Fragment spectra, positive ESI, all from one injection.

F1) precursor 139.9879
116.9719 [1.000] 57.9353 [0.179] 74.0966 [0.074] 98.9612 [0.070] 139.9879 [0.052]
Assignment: Reads as inorganic or metal-containing ion. A better scan would help confirm this. RT 11.6 min.

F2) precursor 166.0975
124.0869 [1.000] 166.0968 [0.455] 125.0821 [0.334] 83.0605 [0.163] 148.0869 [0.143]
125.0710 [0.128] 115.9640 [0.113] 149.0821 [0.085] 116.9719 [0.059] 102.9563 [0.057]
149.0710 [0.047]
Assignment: Precursor loses H2O to 148.0869, C2H2O to 124.0869. C8H12N3O+; most likely C8H11N3O as [M+H]+. No structure assigned. RT 11.7 min.
Possible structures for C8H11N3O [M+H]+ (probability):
N-(2,5-dimethylpyrimidin-4-yl)acetamide, CC(=O)Nc1nc(C)ncc1C (in silico), p=9%
CC(=O)Nc1cnc(C)nc1C (in silico), p=4%
CC(=O)Nc1nc(C)cnc1C (in silico), p=4%
something else, p=83%

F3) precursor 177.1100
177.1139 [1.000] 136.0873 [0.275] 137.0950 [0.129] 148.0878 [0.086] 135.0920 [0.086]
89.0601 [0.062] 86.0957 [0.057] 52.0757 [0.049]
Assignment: No formula scored well. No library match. RT 11.7 min.

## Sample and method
Source given for the study: C57BL/6N
Instrument: Q Exactive
Run details: material: control food; time: pre sleep deprivation; extract: methanol-water (1:1); method: C18 reverse phase, positive mode, Q Exactive; latitude and longitude as deposited: 42.06 N, 87.67 W
Title: ONR Primary - Stool
